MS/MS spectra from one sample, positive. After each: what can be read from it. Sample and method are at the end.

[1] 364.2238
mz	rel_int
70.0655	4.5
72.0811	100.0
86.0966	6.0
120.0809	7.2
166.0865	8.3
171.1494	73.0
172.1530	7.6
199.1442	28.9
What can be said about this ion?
[M+H]+ of C19H29N3O4; probably Val-Val-Phe, CC(C)C(N)C(=O)NC(C(=O)NC(Cc1ccccc1)C(=O)O)C(C)C or a near isomer. Confidence 0.76. Observed at 2.3 min.
Candidates for C19H29N3O4 [M+H]+, with the chance of each: Val-Val-Phe, CC(C)C(N)C(=O)NC(C(=O)NC(Cc1ccccc1)C(=O)O)C(C)C: 0.76 | none of these: 0.24
Peak assignments: 70.0655 C4H8N+ | 72.0811 C4H10N+ | 86.0966 C5H12N+ | 166.0865 C9H12NO2+ | 171.1494 C9H19N2O+ | 199.1442 C10H19N2O2+

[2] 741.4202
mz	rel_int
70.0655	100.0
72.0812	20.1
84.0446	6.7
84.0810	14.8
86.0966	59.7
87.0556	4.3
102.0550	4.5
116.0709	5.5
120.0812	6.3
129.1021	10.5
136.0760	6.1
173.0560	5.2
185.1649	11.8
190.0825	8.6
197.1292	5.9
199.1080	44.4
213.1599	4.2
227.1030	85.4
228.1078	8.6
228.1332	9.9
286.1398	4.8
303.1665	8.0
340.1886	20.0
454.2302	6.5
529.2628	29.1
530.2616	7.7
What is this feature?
Likely formula C33H56N8O11 ([M+H]+, ion C33H57N8O11+). Class: Polypeptides. Confidence 0.75. Observed at 2.4 min.
Peak assignments: 70.0655 C4H8N+ | 72.0812 C4H10N+ | 84.0446 C4H6NO+ | 84.0810 C5H10N+ | 86.0966 C5H12N+ | 87.0556 C3H7N2O+ | 102.0550 C4H8NO2+ | 116.0709 C5H10NO2+ | 136.0760 C8H10NO+ | 173.0560 C6H9N2O4+ | 185.1649 C10H21N2O+ | 197.1292 C10H17N2O2+ | 199.1080 C9H15N2O3+ | 213.1599 C11H21N2O2+ | 530.2616 C25H40NO11+

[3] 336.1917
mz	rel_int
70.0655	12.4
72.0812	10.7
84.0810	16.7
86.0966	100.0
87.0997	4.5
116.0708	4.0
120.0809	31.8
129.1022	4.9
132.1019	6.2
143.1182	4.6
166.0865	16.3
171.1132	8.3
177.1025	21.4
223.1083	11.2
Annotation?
Tentatively Ile-Gly-Phe, CCC(C)C(N)C(=O)NCC(=O)NC(Cc1ccccc1)C(=O)O or a related isomer (C17H25N3O4, [M+H]+). Class: Polypeptides. Confidence 0.59. Observed at 2.4 min.
Candidates for C17H25N3O4 [M+H]+, with the chance of each: Ile-Gly-Phe, CCC(C)C(N)C(=O)NCC(=O)NC(Cc1ccccc1)C(=O)O: 0.59 | Leu-Gly-Phe, CC(C)CC(N)C(=O)NCC(=O)NC(Cc1ccccc1)C(=O)O: 0.15 | none of these: 0.26
Peak assignments: 70.0655 C4H8N+ | 72.0812 C4H10N+ | 84.0810 C5H10N+ | 86.0966 C5H12N+ | 116.0708 C5H10NO2+ | 132.1019 C6H14NO2+ | 143.1182 C7H15N2O+ | 166.0865 C9H12NO2+ | 171.1132 C8H15N2O2+ | 177.1025 C10H13N2O+ | 223.1083 C11H15N2O3+

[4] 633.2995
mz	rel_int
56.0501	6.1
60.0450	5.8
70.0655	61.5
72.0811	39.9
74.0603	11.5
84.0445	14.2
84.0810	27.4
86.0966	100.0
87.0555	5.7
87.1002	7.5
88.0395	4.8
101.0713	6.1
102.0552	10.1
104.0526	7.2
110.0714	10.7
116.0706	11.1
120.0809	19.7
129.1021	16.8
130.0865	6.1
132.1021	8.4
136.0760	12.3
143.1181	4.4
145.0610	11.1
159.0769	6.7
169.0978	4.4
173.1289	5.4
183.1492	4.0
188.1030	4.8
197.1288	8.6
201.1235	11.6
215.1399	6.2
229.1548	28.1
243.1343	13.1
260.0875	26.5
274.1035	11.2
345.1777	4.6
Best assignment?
Fragments with one fitting formula: 116.0706 C5H10NO2+, 102.0552 C4H8NO2+, 101.0713 C4H9N2O+, 87.0555 C3H7N2O+, 86.0966 C5H12N+, 84.0810 C5H10N+, 84.0445 C4H6NO+, 74.0603 C3H8NO+, 72.0811 C4H10N+, 70.0655 C4H8N+, 60.0450 C2H6NO+, 56.0501 C3H6N+. Possible markers: 86.0966 (leucine or isoleucine immonium), 84.0810 (lysine or pipecolate immonium), 70.0655 (proline immonium). No formula scored well. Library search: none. Observed at 2.4 min.

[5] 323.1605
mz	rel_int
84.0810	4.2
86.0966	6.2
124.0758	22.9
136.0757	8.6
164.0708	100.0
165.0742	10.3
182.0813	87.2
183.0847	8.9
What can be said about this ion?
Tentative composition C16H23N2O5+. Confidence 0.51. Observed at 2.4 min.
Peak assignments: 84.0810 C5H10N+ | 86.0966 C5H12N+ | 124.0758 C7H10NO+ | 136.0757 C8H10NO+ | 164.0708 C9H10NO2+ | 182.0813 C9H12NO3+

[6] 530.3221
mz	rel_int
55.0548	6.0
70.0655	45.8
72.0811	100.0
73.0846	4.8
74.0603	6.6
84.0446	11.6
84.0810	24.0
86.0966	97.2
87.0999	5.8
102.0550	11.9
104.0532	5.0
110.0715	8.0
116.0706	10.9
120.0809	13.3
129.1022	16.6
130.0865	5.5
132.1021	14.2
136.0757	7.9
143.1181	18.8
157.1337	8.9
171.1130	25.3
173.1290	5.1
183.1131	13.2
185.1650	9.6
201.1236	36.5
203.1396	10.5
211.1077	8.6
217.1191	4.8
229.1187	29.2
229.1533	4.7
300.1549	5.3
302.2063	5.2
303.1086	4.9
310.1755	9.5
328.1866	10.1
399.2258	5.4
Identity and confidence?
Likely formula C24H43N5O8 ([M+H]+, ion C24H44N5O8+). This scan alone may not settle the call. Confidence 0.79. Observed at 2.4 min.
Peak assignments: 55.0548 C4H7+ | 70.0655 C4H8N+ | 72.0811 C4H10N+ | 74.0603 C3H8NO+ | 84.0446 C4H6NO+ | 84.0810 C5H10N+ | 86.0966 C5H12N+ | 102.0550 C4H8NO2+ | 110.0715 C5H8N3+ | 116.0706 C5H10NO2+ | 132.1021 C6H14NO2+ | 136.0757 C8H10NO+ | 143.1181 C7H15N2O+ | 157.1337 C8H17N2O+ | 171.1130 C8H15N2O2+ | 173.1290 C8H17N2O2+ | 183.1131 C9H15N2O2+ | 185.1650 C10H21N2O+ | 201.1236 C9H17N2O3+ | 203.1396 C9H19N2O3+ | 211.1077 C10H15N2O3+ | 217.1191 C9H17N2O4+ | 229.1187 C10H17N2O4+ | 300.1549 C13H22N3O5+ | 302.2063 C14H28N3O4+ | 303.1086 C13H19O8+ | 310.1755 C15H24N3O4+ | 328.1866 C15H26N3O5+

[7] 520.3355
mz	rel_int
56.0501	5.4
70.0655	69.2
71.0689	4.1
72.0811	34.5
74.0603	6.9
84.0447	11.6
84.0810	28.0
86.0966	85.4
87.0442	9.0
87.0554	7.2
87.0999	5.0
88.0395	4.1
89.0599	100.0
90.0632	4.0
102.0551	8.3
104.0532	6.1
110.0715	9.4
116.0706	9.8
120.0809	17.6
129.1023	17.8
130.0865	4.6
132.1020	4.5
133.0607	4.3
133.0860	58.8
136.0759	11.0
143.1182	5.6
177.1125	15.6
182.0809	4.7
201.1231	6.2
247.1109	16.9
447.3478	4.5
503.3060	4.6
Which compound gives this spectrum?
Tentative composition C22H50NO12+. Class: Organooxygen compounds. Confidence 0.81. Observed at 2.4 min.
Peak assignments: 87.0442 C4H7O2+ | 89.0599 C4H9O2+ | 133.0860 C6H13O3+ | 177.1125 C8H17O4+ | 182.0809 C9H12NO3+ | 247.1109 C18H15O+ | 503.3060 C22H47O12+

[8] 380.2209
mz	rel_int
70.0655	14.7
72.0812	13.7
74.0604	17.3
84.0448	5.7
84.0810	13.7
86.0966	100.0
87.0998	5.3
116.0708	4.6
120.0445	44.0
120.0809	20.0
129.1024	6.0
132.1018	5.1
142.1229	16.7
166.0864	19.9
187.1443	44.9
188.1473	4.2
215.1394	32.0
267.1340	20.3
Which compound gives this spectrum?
Tentatively Ile-Thr-Phe, CCC(C)C(N)C(=O)NC(C(=O)NC(Cc1ccccc1)C(=O)O)C(C)O or a related isomer (C19H29N3O5, [M+H]+). Class: Polypeptides. Confidence 0.55. Observed at 2.4 min.
Candidates for C19H29N3O5 [M+H]+, with the chance of each: Ile-Thr-Phe, CCC(C)C(N)C(=O)NC(C(=O)NC(Cc1ccccc1)C(=O)O)C(C)O: 0.55 | Leu-Thr-Phe, CC(C)CC(N)C(=O)NC(C(=O)NC(Cc1ccccc1)C(=O)O)C(C)O: 0.08 | none of these: 0.37
Peak assignments: 70.0655 C4H8N+ | 72.0812 C4H10N+ | 74.0604 C3H8NO+ | 84.0448 C4H6NO+ | 84.0810 C5H10N+ | 86.0966 C5H12N+ | 116.0708 C5H10NO2+ | 120.0445 C7H6NO+ | 132.1018 C6H14NO2+ | 142.1229 C8H16NO+ | 166.0864 C9H12NO2+ | 187.1443 C9H19N2O2+ | 215.1394 C10H19N2O3+ | 267.1340 C13H19N2O4+

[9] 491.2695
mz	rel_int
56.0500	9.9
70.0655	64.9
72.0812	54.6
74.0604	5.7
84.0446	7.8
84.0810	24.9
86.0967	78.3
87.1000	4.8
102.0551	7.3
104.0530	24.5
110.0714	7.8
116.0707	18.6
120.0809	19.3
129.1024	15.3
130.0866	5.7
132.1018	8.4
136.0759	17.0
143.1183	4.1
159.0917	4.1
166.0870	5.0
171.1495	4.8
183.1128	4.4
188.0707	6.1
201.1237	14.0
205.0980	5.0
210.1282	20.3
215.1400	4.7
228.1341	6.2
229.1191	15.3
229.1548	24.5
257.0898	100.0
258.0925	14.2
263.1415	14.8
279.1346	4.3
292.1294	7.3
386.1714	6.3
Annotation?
Fragments with one fitting formula: 116.0707 C5H10NO2+, 102.0551 C4H8NO2+, 86.0967 C5H12N+, 84.0810 C5H10N+, 84.0446 C4H6NO+, 74.0604 C3H8NO+, 72.0812 C4H10N+, 70.0655 C4H8N+, 56.0500 C3H6N+. Possible markers: 86.0967 (leucine or isoleucine immonium), 84.0810 (lysine or pipecolate immonium), 70.0655 (proline immonium). No formula scored well. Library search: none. Observed at 2.4 min.

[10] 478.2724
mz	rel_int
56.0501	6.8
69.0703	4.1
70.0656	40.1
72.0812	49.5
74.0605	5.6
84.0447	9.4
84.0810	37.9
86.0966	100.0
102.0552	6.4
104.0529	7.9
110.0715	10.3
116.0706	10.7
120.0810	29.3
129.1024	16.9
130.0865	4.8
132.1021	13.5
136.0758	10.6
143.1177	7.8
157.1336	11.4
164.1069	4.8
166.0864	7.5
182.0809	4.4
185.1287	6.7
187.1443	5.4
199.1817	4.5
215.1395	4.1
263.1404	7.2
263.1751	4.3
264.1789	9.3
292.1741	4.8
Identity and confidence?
Fragments with one fitting formula: 116.0706 C5H10NO2+, 102.0552 C4H8NO2+, 86.0966 C5H12N+, 84.0810 C5H10N+, 84.0447 C4H6NO+, 74.0605 C3H8NO+, 72.0812 C4H10N+, 70.0656 C4H8N+, 56.0501 C3H6N+. Possible markers: 86.0966 (leucine or isoleucine immonium), 84.0810 (lysine or pipecolate immonium), 70.0656 (proline immonium). No formula scored well. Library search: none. Observed at 2.4 min.

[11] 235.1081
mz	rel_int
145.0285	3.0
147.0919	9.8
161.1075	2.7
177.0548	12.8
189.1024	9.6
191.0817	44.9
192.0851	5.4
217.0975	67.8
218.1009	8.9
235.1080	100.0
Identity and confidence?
[M+H]+ of C12H14N2O3; best candidate, uncertain: 4-(2-hydroxyethyl)-6,7-dimethyl-1H-quinoxaline-2,3-dione, Cc1cc2[nH]c(=O)c(=O)n(CCO)c2cc1C. Confidence 0.59. Observed at 2.4 min.
Candidates for C12H14N2O3 [M+H]+, with the chance of each: 4-(2-hydroxyethyl)-6,7-dimethyl-1H-quinoxaline-2,3-dione, Cc1cc2[nH]c(=O)c(=O)n(CCO)c2cc1C: 0.59 | 6-methyl-4-morpholin-4-yl-1H-furo[3,4-c]pyridin-3-one, Cc1cc2c(c(N3CCOCC3)n1)C(=O)OC2: 0.06 | none of these: 0.35
Peak assignments: 145.0285 C9H5O2+ | 147.0919 C9H11N2+ | 161.1075 C10H13N2+ | 177.0548 C10H9O3+ | 189.1024 C11H13N2O+ | 191.0817 C10H11N2O2+ | 217.0975 C12H13N2O2+ | 235.1080 precursor

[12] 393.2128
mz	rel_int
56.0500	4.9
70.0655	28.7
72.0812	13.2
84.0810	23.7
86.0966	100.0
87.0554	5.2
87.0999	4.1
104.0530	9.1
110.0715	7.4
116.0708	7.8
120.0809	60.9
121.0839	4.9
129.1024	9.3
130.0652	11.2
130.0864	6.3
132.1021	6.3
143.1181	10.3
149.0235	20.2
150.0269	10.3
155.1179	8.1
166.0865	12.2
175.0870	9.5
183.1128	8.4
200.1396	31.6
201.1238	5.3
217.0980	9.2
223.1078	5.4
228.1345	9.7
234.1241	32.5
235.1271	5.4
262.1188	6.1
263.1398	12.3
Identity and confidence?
Tentatively Asn-Ile-Phe, CCC(C)C(NC(=O)C(N)CC(N)=O)C(=O)NC(Cc1ccccc1)C(=O)O or a related isomer (C19H28N4O5, [M+H]+). Class: Polypeptides. Confidence 0.52. Observed at 2.4 min.
Peak assignments: 56.0500 C3H6N+ | 70.0655 C4H8N+ | 72.0812 C4H10N+ | 84.0810 C5H10N+ | 86.0966 C5H12N+ | 87.0554 C3H7N2O+ | 110.0715 C5H8N3+ | 116.0708 C5H10NO2+ | 130.0652 C9H8N+ | 132.1021 C6H14NO2+ | 143.1181 C7H15N2O+ | 149.0235 C8H5O3+ | 155.1179 C8H15N2O+ | 166.0865 C9H12NO2+ | 175.0870 C10H11N2O+ | 183.1128 C9H15N2O2+ | 200.1396 C9H18N3O2+ | 201.1238 C9H17N2O3+ | 217.0980 C12H13N2O2+ | 223.1078 C11H15N2O3+ | 228.1345 C10H18N3O3+ | 234.1241 C12H16N3O2+ | 262.1188 C13H16N3O3+ | 263.1398 C14H19N2O3+

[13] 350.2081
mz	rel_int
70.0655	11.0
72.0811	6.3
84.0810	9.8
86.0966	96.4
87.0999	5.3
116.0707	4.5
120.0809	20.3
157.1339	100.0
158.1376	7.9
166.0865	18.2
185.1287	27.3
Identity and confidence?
Likely formula C18H27N3O4 ([M+H]+, ion C18H28N3O4+). Class: Polypeptides. Confidence 0.98. Observed at 2.5 min.
Candidates for C18H27N3O4 [M+H]+, with the chance of each: Ala-Ile-Phe, CCC(C)C(NC(=O)C(C)N)C(=O)NC(Cc1ccccc1)C(=O)O: 0.08 | Leu-Ala-Phe, CC(C)CC(N)C(=O)NC(C)C(=O)NC(Cc1ccccc1)C(=O)O: 0.05 | none of these: 0.87
Peak assignments: 70.0655 C4H8N+ | 72.0811 C4H10N+ | 84.0810 C5H10N+ | 86.0966 C5H12N+ | 116.0707 C5H10NO2+ | 157.1339 C8H17N2O+ | 166.0865 C9H12NO2+ | 185.1287 C9H17N2O2+

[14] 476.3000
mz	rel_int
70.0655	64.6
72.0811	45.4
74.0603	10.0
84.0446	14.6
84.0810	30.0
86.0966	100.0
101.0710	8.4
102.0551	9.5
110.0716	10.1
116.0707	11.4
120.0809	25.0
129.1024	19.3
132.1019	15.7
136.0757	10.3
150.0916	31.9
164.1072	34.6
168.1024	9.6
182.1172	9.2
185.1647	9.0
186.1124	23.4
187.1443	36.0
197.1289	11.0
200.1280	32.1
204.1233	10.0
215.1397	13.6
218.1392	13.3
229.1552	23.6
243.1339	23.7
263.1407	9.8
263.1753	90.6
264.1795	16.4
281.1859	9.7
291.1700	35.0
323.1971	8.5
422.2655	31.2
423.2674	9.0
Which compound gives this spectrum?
Fragments with one fitting formula: 116.0707 C5H10NO2+, 102.0551 C4H8NO2+, 101.0710 C4H9N2O+, 86.0966 C5H12N+, 84.0810 C5H10N+, 84.0446 C4H6NO+, 74.0603 C3H8NO+, 72.0811 C4H10N+, 70.0655 C4H8N+. Possible markers: 86.0966 (leucine or isoleucine immonium), 84.0810 (lysine or pipecolate immonium), 70.0655 (proline immonium). No formula scored well. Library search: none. Observed at 2.5 min.

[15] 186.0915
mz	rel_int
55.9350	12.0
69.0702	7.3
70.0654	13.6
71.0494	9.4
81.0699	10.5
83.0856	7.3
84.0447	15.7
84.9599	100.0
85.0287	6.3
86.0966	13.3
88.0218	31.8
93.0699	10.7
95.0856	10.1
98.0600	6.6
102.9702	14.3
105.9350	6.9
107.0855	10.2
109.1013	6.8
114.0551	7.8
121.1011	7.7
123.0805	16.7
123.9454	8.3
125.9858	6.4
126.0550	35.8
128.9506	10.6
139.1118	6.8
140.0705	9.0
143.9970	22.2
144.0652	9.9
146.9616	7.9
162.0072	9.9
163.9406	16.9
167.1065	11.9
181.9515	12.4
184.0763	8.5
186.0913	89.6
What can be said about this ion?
Tentative composition C12H12NO+. This spectrum alone may not be enough to confirm it. Some main peaks are unassigned, so the spectrum may be mixed. Observed at 2.5 min.

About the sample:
Source: Mus musculus
Instrument: QExactive
Preparation in this study: Fecal pellets dried, homogenized, extracted with 50% methanol, resuspended in 50:50 methanol/water. UHPLC Kinetex C18 with water/acetonitrile 0.1% formic acid gradient, Q Exactive, positive mode, data-dependent MS2.
Study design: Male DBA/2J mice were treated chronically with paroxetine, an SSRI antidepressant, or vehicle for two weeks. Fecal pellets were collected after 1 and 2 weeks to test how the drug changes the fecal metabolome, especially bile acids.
Strain: DBA/2J
Material: feces
Time: 2 weeks
Dataset: Mouse Paroxetine administration
